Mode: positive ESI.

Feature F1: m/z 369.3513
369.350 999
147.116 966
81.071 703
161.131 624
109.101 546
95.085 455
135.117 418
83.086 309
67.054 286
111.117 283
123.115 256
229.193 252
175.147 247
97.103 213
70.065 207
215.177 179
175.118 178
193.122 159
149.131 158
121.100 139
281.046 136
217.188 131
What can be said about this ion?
Small ions: 147.116 C11H15+, 135.117 C10H15+, 121.100 C9H13+, 111.117 C8H15+, 109.101 C8H13+, 95.085 C7H11+, 70.065 C4H8N+, 67.054 C5H7+. Often a marker: 70.065 (proline immonium); isomers are possible. No confident formula. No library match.

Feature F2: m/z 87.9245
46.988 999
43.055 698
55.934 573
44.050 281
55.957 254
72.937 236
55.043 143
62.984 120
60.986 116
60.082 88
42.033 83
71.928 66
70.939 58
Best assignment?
Reads as inorganic or metal-containing ion.

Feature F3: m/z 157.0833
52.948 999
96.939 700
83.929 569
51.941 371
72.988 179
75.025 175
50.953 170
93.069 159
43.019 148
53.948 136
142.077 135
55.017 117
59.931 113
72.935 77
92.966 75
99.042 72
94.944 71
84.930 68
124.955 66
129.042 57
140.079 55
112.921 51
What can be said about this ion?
Reads as inorganic or metal-containing ion.

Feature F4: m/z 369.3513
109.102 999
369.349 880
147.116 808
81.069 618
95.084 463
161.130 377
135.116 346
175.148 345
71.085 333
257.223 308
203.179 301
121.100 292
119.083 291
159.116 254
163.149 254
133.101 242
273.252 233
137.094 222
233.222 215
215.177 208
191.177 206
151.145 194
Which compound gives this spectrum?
Ion formula C27H45+; adduct and structure open.

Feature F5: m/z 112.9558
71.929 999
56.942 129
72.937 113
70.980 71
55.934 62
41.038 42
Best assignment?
Reads as inorganic or metal-containing ion.

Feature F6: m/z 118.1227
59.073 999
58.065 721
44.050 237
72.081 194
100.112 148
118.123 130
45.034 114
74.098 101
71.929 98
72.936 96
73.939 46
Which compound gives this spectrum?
Likely N,N-Diethylethanolamine, CCN(CC)CCO (C6H15NO, [M+H]+). Class: Organonitrogen compounds.
Candidates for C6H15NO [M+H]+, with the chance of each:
N,N-Diethylethanolamine, CCN(CC)CCO 0.79
other 0.21
Peaks:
44.050: C2H6N+
45.034: C2H5O+
58.065: C3H8N+
72.081: C4H10N+
100.112: C6H14N+
118.123: precursor

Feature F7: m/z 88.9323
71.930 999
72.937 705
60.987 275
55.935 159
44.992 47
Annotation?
Reads as inorganic or metal-containing ion.

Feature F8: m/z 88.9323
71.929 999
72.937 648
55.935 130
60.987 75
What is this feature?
Reads as inorganic or metal-containing ion.

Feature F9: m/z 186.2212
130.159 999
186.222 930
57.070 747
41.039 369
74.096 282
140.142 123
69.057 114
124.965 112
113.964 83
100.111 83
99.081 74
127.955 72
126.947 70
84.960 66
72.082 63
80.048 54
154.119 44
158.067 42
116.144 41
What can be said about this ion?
Ion formula probably C12H28N+. The call may need more than this one scan.
Peaks:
41.039: C3H5+
57.070: C4H9+
72.082: C4H10N+
74.096: C4H12N+
130.159: C8H20N+
186.222: precursor

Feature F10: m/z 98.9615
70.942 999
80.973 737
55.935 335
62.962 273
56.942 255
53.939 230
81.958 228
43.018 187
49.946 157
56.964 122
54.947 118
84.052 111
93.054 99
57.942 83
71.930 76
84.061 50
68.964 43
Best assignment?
Reads as inorganic or metal-containing ion.

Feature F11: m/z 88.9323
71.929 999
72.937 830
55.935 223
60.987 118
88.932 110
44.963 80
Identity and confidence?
Reads as inorganic or metal-containing ion.

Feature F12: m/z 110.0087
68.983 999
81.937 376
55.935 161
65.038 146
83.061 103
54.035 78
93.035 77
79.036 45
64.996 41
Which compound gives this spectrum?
Reads as inorganic or metal-containing ion.

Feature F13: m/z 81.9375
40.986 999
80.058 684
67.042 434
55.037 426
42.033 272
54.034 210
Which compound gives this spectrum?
No confident formula. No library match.

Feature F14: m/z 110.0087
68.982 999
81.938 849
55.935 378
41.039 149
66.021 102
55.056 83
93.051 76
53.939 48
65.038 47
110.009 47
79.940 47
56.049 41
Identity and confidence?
Reads as inorganic or metal-containing ion.

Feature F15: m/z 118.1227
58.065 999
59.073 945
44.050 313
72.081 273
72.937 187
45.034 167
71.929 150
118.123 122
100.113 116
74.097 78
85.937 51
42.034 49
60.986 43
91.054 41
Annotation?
Likely N,N-Diethylethanolamine, CCN(CC)CCO (C6H15NO, [M+H]+). Class: Organonitrogen compounds.
Candidates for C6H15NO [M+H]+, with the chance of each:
N,N-Diethylethanolamine, CCN(CC)CCO 0.78
other 0.22
Peaks:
42.034: C2H4N+
44.050: C2H6N+
45.034: C2H5O+
58.065: C3H8N+
72.081: C4H10N+
74.097: C4H12N+
100.113: C6H14N+
118.123: precursor

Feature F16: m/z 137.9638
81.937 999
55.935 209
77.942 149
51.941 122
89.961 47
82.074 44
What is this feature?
Reads as inorganic or metal-containing ion.

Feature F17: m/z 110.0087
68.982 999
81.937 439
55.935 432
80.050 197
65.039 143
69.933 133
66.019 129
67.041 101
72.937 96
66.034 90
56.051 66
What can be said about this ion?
Reads as inorganic or metal-containing ion.

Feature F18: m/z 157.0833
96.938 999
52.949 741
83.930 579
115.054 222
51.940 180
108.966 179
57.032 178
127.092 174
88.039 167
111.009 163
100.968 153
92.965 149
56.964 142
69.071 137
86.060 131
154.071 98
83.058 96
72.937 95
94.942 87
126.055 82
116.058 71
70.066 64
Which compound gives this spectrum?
Small ions: 126.055 C6H8NO2+, 88.039 C3H6NO2+, 86.060 C4H8NO+. No confident formula. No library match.

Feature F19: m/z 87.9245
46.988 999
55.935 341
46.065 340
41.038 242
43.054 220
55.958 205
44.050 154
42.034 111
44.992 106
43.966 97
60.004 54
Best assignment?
Reads as inorganic or metal-containing ion. A better scan would help confirm this.

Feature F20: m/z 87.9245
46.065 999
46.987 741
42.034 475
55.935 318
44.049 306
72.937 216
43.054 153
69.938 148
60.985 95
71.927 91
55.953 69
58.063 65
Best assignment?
No confident formula. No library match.

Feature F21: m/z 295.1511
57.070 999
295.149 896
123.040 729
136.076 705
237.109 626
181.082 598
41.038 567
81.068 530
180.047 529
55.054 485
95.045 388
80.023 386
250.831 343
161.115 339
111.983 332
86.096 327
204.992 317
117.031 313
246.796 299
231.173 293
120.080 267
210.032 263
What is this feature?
Small ions: 86.096 C5H12N+, 57.070 C4H9+, 55.054 C4H7+, 41.038 C3H5+. Often a marker: 86.096 (leucine or isoleucine immonium); isomers are possible. No confident formula. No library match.

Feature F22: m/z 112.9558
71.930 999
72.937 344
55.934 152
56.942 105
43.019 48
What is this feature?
Reads as inorganic or metal-containing ion.

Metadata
Sample origin: Homo sapiens
Instrument: 6545 Q-TOF LC/MS
Title: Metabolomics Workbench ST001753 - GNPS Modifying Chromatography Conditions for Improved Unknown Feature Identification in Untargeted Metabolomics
